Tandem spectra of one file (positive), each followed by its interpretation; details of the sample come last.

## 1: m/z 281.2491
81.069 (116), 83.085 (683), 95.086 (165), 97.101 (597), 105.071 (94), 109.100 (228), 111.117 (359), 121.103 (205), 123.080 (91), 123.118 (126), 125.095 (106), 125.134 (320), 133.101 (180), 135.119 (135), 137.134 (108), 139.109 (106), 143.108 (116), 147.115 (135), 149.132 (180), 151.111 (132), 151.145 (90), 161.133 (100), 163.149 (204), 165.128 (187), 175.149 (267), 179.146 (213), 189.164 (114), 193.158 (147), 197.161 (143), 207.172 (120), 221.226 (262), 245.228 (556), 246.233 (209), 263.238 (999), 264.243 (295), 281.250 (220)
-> C18H33O2+; most likely C18H32O2 as [M+H]+. No structure assigned. Class: Fatty Acyls. RT 5.9 min.
Peaks: 83.085: C6H11+; 95.086: C7H11+; 97.101: C7H13+; 105.071: C8H9+; 109.100: C8H13+; 111.117: C8H15+; 123.080: C8H11O+; 125.095: C8H13O+; 125.134: C9H17+; 133.101: C10H13+; 137.134: C10H17+; 143.108: C8H15O2+; 149.132: C11H17+; 151.111: C10H15O+; 163.149: C12H19+; 165.128: C11H17O+; 193.158: C13H21O+ (C5H12O lost); 221.226: C16H29+ (C2H4O2 lost); 245.228: C18H29+ (2 H2O lost); 263.238: C18H31O+ (H2O lost); 281.250: C18H33O2+ (precursor)

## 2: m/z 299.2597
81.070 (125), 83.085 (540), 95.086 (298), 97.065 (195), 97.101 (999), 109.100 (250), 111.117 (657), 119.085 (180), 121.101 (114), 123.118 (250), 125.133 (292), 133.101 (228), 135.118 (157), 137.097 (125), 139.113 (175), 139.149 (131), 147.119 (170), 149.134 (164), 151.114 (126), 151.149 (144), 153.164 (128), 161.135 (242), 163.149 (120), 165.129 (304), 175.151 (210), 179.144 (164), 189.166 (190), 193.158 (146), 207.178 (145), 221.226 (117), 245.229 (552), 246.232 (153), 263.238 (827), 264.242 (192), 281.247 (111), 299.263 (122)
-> Ion formula C18H35O3+; adduct and structure open. RT 5.9 min.
Peaks: 81.070: C6H9+; 83.085: C6H11+; 95.086: C7H11+; 97.065: C6H9O+; 97.101: C7H13+; 109.100: C8H13+; 111.117: C8H15+; 119.085: C9H11+; 121.101: C9H13+; 123.118: C9H15+; 125.133: C9H17+; 133.101: C10H13+; 137.097: C9H13O+; 139.113: C9H15O+; 139.149: C10H19+; 151.149: C11H19+; 153.164: C11H21+; 163.149: C12H19+; 221.226: C16H29+ (C2H6O3 lost); 263.238: C18H31O+ (2 H2O lost); 281.247: C18H33O2+ (H2O lost)

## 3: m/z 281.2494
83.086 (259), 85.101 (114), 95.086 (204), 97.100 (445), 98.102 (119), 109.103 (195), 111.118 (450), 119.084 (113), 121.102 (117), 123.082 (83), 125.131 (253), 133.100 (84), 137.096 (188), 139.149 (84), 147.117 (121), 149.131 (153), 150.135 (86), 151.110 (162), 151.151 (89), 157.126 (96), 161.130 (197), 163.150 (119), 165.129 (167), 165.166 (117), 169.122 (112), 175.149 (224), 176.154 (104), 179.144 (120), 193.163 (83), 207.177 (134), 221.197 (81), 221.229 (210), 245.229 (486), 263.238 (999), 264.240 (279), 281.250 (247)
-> Ion formula C18H33O2+; adduct and structure open. This scan alone may not settle the call. RT 5.9 min.
Peaks: 83.086: C6H11+; 85.101: C6H13+; 95.086: C7H11+; 97.100: C7H13+; 111.118: C8H15+; 119.084: C9H11+; 121.102: C9H13+; 123.082: C8H11O+; 133.100: C10H13+; 137.096: C9H13O+; 139.149: C10H19+; 147.117: C11H15+; 149.131: C11H17+; 169.122: C10H17O2+; 179.144: C12H19O+; 263.238: C18H31O+ (H2O lost); 281.250: C18H33O2+ (precursor)

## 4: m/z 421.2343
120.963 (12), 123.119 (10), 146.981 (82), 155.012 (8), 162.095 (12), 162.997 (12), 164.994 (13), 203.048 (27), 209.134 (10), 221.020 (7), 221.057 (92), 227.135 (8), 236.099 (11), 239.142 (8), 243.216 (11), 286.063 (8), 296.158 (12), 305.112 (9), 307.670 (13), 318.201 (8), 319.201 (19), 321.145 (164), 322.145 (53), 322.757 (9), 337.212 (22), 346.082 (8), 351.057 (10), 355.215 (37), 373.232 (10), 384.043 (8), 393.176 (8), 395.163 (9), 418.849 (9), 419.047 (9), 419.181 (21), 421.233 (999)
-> [M+Na]+ of C18H39O7P; best candidate, uncertain: Tri(butoxyethyl)phosphate, CCCCOCCOP(=O)(OCCOCCCC)OCCOCCCC. Class: Organic phosphoric acids and derivatives. RT 5.9 min.
Possible structures for C18H39O7P [M+Na]+ (probability): Tri(butoxyethyl)phosphate, CCCCOCCOP(=O)(OCCOCCCC)OCCOCCCC: 62%; none of these: 38%
Peaks: 146.981: C2H5NaO4P+; 209.134: C16H17+; 305.112: C11H23NaO6P+; 321.145: C12H27NaO6P+; 337.212: C16H34O5P+ (C2H5NaO2 lost); 421.233: C18H39NaO7P+ (precursor)

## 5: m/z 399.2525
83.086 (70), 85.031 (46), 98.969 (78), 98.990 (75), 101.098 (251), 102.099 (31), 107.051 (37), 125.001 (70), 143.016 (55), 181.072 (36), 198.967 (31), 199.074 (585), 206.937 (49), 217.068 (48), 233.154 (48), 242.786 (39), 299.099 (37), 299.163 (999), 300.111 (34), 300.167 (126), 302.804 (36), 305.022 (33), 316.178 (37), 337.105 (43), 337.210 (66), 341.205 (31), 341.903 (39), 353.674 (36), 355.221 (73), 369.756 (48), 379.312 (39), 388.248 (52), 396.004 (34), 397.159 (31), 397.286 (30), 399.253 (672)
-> [M+H]+ of C18H39O7P; probably Tri(butoxyethyl)phosphate, CCCCOCCOP(=O)(OCCOCCCC)OCCOCCCC or a near isomer. Class: Organic phosphoric acids and derivatives. This scan alone may not settle the call. RT 5.9 min.
Possible structures for C18H39O7P [M+H]+ (probability): Tri(butoxyethyl)phosphate, CCCCOCCOP(=O)(OCCOCCCC)OCCOCCCC: 57%; tris[1-(2-methylpropoxy)ethyl] phosphate, CC(C)COC(C)OP(=O)(OC(C)OCC(C)C)OC(C)OCC(C)C: 10%; none of these: 33%
Peaks: 83.086: C6H11+; 125.001: C2H6O4P+; 199.074: C6H16O5P+; 233.154: C15H21O2+; 299.163: C12H28O6P+; 399.253: C18H40O7P+ (precursor)

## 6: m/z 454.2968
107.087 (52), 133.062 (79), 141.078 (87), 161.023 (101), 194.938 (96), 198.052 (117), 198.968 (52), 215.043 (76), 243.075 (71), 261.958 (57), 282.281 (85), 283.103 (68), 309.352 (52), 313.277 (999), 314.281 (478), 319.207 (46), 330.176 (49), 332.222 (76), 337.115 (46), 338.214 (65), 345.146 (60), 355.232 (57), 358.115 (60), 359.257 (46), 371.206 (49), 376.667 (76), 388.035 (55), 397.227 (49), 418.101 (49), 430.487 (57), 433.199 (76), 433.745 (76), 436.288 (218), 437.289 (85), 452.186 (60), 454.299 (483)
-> Ion formula C21H45NO7P+; adduct and structure open. This scan alone may not settle the call. RT 5.9 min.

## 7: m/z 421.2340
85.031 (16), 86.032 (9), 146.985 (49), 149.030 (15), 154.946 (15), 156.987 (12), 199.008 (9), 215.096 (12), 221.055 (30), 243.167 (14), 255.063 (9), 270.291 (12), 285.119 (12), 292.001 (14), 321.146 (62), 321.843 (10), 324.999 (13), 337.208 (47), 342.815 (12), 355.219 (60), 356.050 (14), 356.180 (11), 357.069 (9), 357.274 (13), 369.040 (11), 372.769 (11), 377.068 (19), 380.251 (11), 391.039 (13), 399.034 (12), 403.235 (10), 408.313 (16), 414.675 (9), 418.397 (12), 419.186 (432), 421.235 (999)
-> Ion formula C18H39NaO7P+; adduct and structure open. This scan alone may not settle the call. RT 5.9 min.

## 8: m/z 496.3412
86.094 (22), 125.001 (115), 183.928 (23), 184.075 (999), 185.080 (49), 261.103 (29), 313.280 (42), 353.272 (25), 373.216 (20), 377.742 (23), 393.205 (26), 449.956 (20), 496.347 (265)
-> Tentative composition C24H51NO7P+. Class: Glycerophospholipids. RT 5.9 min.

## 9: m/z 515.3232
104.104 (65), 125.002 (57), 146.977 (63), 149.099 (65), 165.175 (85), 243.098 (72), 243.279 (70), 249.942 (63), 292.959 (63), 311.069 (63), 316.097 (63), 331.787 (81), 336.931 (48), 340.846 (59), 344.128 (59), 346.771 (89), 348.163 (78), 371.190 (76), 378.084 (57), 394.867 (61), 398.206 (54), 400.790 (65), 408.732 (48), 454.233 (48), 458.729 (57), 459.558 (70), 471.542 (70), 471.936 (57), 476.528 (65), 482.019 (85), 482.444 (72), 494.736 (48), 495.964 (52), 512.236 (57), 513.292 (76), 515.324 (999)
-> Tentative composition C29H49NaO4P+. This ion alone may not settle the call. RT 6.0 min.

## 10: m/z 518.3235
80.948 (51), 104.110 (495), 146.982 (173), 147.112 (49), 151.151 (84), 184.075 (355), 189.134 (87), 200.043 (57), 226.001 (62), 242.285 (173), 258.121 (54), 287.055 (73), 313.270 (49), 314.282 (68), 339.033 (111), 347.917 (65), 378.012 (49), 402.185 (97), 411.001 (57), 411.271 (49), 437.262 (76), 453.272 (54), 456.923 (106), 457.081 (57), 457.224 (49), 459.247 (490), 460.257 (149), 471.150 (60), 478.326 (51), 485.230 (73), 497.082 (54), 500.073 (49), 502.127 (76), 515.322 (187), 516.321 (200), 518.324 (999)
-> Ion formula C24H50NNaO7P+; adduct and structure open. RT 6.1 min.

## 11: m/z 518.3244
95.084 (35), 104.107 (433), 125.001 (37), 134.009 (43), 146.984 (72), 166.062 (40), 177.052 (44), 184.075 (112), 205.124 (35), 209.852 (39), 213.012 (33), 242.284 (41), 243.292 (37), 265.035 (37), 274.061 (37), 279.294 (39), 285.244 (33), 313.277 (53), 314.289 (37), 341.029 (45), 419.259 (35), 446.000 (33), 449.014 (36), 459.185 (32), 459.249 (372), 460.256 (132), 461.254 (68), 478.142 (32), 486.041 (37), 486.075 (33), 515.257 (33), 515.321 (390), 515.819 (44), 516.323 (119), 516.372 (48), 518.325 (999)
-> Tentatively the lipid LPC 16:0 (C24H50NO7P, [M+Na]+). RT 6.1 min.
Peaks: 104.107: C5H14NO+; 125.001: C2H6O4P+; 146.984: C4H4O4P+; 242.284: C16H36N+; 285.244: C17H33O3+; 419.259: C21H40O6P+ (C3H10NNaO lost); 459.249: C21H41NaO7P+ (C3H9N lost); 518.325: C24H50NNaO7P+ (precursor)

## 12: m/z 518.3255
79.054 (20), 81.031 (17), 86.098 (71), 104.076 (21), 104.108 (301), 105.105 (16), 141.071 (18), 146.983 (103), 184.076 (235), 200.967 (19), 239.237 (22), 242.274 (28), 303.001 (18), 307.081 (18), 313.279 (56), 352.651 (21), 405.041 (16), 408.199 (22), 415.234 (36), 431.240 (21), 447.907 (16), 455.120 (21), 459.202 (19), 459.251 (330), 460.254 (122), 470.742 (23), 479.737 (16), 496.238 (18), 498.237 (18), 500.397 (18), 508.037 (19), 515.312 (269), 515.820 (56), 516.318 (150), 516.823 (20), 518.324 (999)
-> Tentatively the lipid LPC 16:0 (C24H50NO7P, [M+Na]+). RT 6.1 min.
Peaks: 79.054: C6H7+; 81.031: C3H6NaO+; 104.108: C5H14NO+; 141.071: C11H9+; 146.983: C2H5NaO4P+; 184.076: C12H10NO+; 239.237: C16H31O+; 459.251: C21H41NaO7P+ (C3H9N lost); 518.324: C24H50NNaO7P+ (precursor)

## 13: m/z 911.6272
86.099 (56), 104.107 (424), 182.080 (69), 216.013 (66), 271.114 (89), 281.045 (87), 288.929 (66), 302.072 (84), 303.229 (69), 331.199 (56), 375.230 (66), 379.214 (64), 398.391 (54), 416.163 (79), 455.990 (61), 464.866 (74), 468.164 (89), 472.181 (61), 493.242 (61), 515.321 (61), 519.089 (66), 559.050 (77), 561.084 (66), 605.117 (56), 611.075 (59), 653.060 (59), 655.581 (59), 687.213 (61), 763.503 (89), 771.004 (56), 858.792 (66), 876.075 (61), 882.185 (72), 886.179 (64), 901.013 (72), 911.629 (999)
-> Tentative composition C45H92NaO16+. This ion alone may not settle the call. RT 6.2 min.

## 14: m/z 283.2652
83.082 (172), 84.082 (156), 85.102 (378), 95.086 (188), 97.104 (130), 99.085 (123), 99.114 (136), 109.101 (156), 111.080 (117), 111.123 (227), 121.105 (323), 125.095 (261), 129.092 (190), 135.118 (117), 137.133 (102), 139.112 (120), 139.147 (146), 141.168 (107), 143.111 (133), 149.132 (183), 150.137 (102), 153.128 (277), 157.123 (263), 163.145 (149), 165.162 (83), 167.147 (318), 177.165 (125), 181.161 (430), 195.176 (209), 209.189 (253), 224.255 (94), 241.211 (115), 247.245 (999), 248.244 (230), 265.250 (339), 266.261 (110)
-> Mass differences fit 2 H2O to 247.245. Small ions: 157.123 C9H17O2+, 153.128 C10H17O+, 137.133 C10H17+, 129.092 C7H13O2+, 95.086 C7H11+, 85.102 C6H13+. RT 6.3 min.

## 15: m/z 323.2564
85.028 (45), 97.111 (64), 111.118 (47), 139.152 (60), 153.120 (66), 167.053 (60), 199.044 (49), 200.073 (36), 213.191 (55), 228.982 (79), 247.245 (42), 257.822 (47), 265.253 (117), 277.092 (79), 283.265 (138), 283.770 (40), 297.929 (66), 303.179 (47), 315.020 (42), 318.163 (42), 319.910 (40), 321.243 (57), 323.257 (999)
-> Tentative composition C20H35O3+. This scan alone may not settle the call. RT 6.3 min.

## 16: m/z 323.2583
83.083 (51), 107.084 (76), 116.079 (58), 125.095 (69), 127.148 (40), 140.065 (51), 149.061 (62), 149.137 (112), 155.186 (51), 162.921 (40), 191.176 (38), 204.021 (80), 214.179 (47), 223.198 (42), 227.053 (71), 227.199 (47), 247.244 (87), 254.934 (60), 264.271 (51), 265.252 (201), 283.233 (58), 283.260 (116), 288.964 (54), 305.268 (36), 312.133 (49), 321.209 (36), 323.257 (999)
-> Tentative composition C20H35O3+. RT 6.3 min.

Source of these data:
Organism or sample type: Homo sapiens
MS platform: impact
Study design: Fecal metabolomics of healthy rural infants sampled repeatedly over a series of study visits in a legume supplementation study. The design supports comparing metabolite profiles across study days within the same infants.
Preparation in this study: Dry fecal swabs extracted with ethanol-water (9:1), internal standards sulfamethizole and sulfachloropyridazine; C18 reverse-phase UHPLC, Bruker Maxis Impact HD, ESI positive LC-MS/MS.
Clinical group: healthy
Material: feces
Extract: ethanol-water (9:1)
Method: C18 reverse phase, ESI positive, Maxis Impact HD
Time: day 6
Title: Malawi Legume Study
Tags: Stool, metabolomics
Repository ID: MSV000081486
